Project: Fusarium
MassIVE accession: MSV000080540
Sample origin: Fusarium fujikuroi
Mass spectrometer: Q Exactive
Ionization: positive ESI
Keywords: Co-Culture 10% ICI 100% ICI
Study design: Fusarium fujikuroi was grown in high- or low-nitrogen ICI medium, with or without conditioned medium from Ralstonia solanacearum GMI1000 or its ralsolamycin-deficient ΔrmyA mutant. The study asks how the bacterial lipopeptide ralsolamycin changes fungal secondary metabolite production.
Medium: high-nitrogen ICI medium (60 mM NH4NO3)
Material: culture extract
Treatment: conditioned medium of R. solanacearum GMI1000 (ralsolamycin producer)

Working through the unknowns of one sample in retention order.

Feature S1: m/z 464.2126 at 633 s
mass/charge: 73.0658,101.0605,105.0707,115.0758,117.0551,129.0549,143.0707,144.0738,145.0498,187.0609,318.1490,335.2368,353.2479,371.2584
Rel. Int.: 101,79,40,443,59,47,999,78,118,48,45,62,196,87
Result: Small ions: 117.0551 C5H9O3+, 115.0758 C6H11O2+, 101.0605 C5H9O2+.

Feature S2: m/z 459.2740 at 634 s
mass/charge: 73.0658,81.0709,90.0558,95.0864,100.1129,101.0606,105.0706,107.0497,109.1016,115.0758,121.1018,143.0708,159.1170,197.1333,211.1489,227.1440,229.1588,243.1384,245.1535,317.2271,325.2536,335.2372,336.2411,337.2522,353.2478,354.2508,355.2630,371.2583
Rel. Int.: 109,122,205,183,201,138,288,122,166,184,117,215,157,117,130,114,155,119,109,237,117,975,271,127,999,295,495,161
assignment: C4H9O+,C6H9+,-,C7H11+,-,C5H9O2+,C8H9+,C7H7O+,C8H13+,C6H11O2+,C9H13+,-,C12H15+,C15H17+,C16H19+,C16H19O+,C16H21O+,C16H19O2+,C16H21O2+,C24H29+ (C3H10O6 lost),C23H33O+ (C4H6O5 lost),C24H31O+ (C3H8O5 lost),-,-,C24H33O2+ (C3H6O4 lost),-,C24H35O2+ (C3H4O4 lost),C24H35O3+ (C3H4O3 lost)
Result: Tentative composition C27H39O6+.

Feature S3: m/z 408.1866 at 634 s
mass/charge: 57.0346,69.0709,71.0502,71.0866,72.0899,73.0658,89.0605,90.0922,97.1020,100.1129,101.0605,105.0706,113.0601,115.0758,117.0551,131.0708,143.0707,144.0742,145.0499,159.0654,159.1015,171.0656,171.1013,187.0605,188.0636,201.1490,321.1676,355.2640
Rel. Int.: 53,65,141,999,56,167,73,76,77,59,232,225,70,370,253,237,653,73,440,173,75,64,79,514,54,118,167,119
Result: Small ions: 131.0708 C6H11O3+, 117.0551 C5H9O3+, 115.0758 C6H11O2+, 113.0601 C6H9O2+, 105.0706 C8H9+, 101.0605 C5H9O2+, 100.1129 C6H14N+, 97.1020 C7H13+, 90.0922 C4H12NO+, 89.0605 C4H9O2+.

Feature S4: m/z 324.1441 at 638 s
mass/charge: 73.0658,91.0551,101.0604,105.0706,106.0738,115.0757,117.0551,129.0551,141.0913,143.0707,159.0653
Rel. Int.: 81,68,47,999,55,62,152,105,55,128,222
assignment: C4H9O+,C7H7+,C5H9O2+,C8H9+,-,C6H11O2+,C5H9O3+,C6H9O3+ (C10H13NO3 lost),C8H13O2+ (C8H9NO4 lost),-,C7H11O4+ (C9H11NO2 lost)
Result: Tentative composition C16H22NO6+.

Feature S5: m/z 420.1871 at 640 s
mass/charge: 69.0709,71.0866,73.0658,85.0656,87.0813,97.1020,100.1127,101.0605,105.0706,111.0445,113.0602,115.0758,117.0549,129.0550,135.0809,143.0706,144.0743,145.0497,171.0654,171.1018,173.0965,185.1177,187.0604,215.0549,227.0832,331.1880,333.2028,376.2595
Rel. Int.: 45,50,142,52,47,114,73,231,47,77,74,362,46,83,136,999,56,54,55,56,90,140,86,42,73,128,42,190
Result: Small ions: 135.0809 C9H11O+, 129.0550 C6H9O3+, 115.0758 C6H11O2+, 113.0602 C6H9O2+, 111.0445 C6H7O2+, 101.0605 C5H9O2+, 100.1127 C6H14N+, 97.1020 C7H13+, 85.0656 C5H9O+.

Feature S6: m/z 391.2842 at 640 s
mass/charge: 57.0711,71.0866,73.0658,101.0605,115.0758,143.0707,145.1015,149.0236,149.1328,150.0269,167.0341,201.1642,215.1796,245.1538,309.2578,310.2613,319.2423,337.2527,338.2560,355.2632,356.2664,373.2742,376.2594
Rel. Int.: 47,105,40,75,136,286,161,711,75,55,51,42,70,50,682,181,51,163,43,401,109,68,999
assignment: C4H9+,C5H11+,C4H9O+,C5H9O2+,C6H11O2+,-,C11H13+,C8H5O3+,C11H17+,-,C8H7O4+,C15H21+ (C9H18O4 lost),C16H23+ (C8H16O4 lost),C16H21O2+ (C8H18O2 lost),C23H33+ (CH6O4 lost),-,C24H31+ (H8O4 lost),C24H33O+ (3 H2O lost),-,C24H35O2+ (2 H2O lost),-,C24H37O3+ (H2O lost),-
Result: Ion formula C24H39O4+; adduct and structure open.

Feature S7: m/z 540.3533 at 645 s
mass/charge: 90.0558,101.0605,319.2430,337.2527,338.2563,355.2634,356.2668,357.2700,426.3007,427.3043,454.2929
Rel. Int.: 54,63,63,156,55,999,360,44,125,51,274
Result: C29H50NO8+; most likely C29H49NO8 as [M+H]+. No structure assigned. Some main peaks are unassigned, so the spectrum may be mixed.

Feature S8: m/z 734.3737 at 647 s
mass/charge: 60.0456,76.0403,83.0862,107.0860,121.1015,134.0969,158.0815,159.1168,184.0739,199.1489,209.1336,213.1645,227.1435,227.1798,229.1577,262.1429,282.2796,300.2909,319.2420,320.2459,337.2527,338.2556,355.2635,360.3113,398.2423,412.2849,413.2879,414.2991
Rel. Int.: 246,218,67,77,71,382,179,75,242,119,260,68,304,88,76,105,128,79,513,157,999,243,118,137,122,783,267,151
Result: Small ions: 159.1168 C12H15+, 158.0815 C7H12NO3+, 134.0969 C9H12N+, 121.1015 C9H13+, 107.0860 C8H11+, 83.0862 C6H11+, 76.0403 C2H6NO2+.

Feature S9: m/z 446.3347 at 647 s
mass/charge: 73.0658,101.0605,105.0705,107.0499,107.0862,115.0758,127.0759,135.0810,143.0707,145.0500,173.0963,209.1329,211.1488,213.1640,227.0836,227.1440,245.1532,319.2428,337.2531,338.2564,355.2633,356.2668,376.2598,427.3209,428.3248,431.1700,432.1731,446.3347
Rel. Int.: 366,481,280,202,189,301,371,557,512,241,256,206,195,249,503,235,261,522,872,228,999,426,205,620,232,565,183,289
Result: Tentative composition C28H45O4+. The selected precursor is its M+1 isotope peak.

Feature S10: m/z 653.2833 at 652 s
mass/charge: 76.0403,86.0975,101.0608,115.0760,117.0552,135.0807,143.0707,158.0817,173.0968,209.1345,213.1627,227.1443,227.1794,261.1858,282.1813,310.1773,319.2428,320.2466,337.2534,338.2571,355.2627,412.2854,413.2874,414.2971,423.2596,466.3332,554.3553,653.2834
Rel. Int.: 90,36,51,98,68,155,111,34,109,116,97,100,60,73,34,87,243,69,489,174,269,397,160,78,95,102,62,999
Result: Small ions: 158.0817 C7H12NO3+, 135.0807 C9H11O+, 117.0552 C5H9O3+, 115.0760 C6H11O2+, 101.0608 C5H9O2+.

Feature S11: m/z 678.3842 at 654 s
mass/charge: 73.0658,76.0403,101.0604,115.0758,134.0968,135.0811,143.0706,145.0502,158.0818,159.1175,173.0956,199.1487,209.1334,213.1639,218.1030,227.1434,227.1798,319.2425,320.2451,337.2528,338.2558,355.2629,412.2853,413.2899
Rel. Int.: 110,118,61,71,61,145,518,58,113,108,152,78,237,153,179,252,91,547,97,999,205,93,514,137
assignment: C4H9O+,C2H6NO2+,C5H9O2+,C6H11O2+,C9H12N+,C9H11O+,-,C6H9O4+,C7H12NO3+,C12H15+,-,C15H19+,C16H17+,C16H21+,C9H16NO5+,C16H19O+,C17H23+,C24H31+,-,C24H33O+,-,C24H35O2+,C26H38NO3+,-
Result: Tentative composition C36H56NO11+.

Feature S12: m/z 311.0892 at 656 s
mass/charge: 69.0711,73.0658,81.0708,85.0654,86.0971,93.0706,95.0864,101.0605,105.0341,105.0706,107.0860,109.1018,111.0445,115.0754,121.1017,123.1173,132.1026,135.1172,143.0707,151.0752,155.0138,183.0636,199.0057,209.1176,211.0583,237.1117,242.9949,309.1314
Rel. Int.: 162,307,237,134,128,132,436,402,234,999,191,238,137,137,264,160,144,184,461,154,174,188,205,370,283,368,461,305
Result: Small ions: 123.1173 C9H15+, 121.1017 C9H13+, 111.0445 C6H7O2+, 109.1018 C8H13+, 107.0860 C8H11+, 105.0706 C8H9+, 101.0605 C5H9O2+, 95.0864 C7H11+, 93.0706 C7H9+, 86.0971 C5H12N+, 85.0654 C5H9O+, 81.0708 C6H9+.

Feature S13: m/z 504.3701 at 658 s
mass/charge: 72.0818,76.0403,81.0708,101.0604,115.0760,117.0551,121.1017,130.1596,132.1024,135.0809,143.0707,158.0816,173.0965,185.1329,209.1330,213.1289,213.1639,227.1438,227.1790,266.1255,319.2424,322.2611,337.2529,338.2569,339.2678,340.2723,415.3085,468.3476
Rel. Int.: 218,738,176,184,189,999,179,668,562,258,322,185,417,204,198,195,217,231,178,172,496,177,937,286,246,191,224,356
assignment: C4H10N+,C2H6NO2+,C6H9+,C5H9O2+,C6H11O2+,C5H9O3+,C9H13+,C8H20N+,C6H14NO2+,C9H11O+,-,C7H12NO3+,C12H13O+,C14H17+,C16H17+,C15H17O+,C16H21+,C16H19O+,-,-,-,C16H36NO5+ (C14H14 lost),-,-,-,-,C26H41NO3+•,C30H46NO3+ (2 H2O lost)
Result: Tentative composition C30H50NO5+. A better scan would help confirm this.

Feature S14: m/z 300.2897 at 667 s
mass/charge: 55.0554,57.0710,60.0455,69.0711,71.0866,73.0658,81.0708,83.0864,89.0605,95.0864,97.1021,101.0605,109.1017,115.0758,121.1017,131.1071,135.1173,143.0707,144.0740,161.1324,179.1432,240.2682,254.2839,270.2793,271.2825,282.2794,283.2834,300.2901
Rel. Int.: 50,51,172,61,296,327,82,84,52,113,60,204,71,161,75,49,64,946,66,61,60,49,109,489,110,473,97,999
assignment: C4H7+,C4H9+,C2H6NO+,C5H9+,C5H11+,C4H9O+,C6H9+,C6H11+,-,C7H11+,C7H13+,C5H9O2+ (C13H29N lost),C8H13+ (C10H25NO2 lost),C6H11O2+ (C12H27N lost),C9H13+ (C9H25NO2 lost),C7H15O2+ (C11H23N lost),C10H15+ (C8H23NO2 lost),-,-,C12H17+ (C6H21NO2 lost),-,-,-,C17H36NO+ (CH2O lost),-,C18H36NO+ (H2O lost),-,C18H38NO2+ precursor
Result: Ion formula C18H38NO2+; adduct and structure open.
Possible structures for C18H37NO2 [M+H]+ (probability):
3-dehydro-sphinganine, CCCCCCCCCCCCCCCC(=O)C(N)CO, p=8%
8-hydroxyoctadecanamide, CCCCCCCCCCC(O)CCCCCCC(N)=O, p=6%
10-hydroxyoctadecanamide, CCCCCCCCC(O)CCCCCCCCC(N)=O, p=4%
other, p=82%

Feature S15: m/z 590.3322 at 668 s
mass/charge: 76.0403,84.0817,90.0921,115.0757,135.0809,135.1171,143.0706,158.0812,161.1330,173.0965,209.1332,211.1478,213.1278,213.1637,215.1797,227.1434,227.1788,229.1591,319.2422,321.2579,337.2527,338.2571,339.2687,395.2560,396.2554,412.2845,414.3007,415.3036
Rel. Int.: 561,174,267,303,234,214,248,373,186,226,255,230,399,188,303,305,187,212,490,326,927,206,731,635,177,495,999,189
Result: Candidate ion formulas, none certain: C32H48NO9+ (84% of fragment height). Under C32H48NO9+: peaks explained: 414.3007 C26H40NO3+, 412.2845 C26H38NO3+, 396.2554 C25H34NO3+, 339.2687 C24H35O+, 337.2527 C24H33O+, 321.2579 C24H33+, 319.2422 C24H31+, 229.1591 C16H21O+, 227.1434 C16H19O+, 215.1797 C16H23+, 213.1637 C16H21+, 213.1278 C15H17O+, 209.1332 C16H17+, 173.0965 C12H13O+, 161.1330 C12H17+, 158.0812 C7H12NO3+, 135.1171 C10H15+, 135.0809 C9H11O+, 115.0757 C6H11O2+. Losses from the precursor: C6H8O6 to 414.3007.

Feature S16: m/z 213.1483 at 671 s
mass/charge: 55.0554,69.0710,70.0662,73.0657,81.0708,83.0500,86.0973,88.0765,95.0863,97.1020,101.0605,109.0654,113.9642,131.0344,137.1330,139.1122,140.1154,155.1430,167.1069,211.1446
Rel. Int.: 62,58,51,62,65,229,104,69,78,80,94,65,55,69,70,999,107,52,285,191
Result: Losses from the precursor: C2H6O to 167.1069. Small ions: 139.1122 C9H15O+, 137.1330 C10H17+, 109.0654 C7H9O+, 101.0605 C5H9O2+, 97.1020 C7H13+, 95.0863 C7H11+, 83.0500 C5H7O+, 81.0708 C6H9+, 73.0657 C4H9O+.

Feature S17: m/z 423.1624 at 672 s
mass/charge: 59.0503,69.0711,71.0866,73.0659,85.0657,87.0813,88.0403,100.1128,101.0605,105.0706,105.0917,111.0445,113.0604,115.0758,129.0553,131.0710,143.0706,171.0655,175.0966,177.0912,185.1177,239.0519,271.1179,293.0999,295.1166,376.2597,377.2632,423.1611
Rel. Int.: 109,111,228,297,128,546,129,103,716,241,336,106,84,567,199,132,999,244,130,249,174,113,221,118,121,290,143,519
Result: Small ions: 131.0710 C6H11O3+, 129.0553 C6H9O3+, 115.0758 C6H11O2+, 113.0604 C6H9O2+, 111.0445 C6H7O2+, 105.0917 C5H13O2+, 105.0706 C8H9+, 101.0605 C5H9O2+, 100.1128 C6H14N+, 88.0403 C3H6NO2+, 87.0813 C5H11O+, 85.0657 C5H9O+.

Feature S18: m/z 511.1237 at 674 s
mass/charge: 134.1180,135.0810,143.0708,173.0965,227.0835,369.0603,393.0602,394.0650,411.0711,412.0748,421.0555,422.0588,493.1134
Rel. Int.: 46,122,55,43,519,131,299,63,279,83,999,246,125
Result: Small ions: 135.0810 C9H11O+.

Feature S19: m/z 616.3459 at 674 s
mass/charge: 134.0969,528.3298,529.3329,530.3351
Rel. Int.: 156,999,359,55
assignment: C9H12N+,C29H47NNaO6+ (C3H4O3 lost),-,-
Result: Tentative composition C32H51NNaO9+. This ion alone may not settle the call.
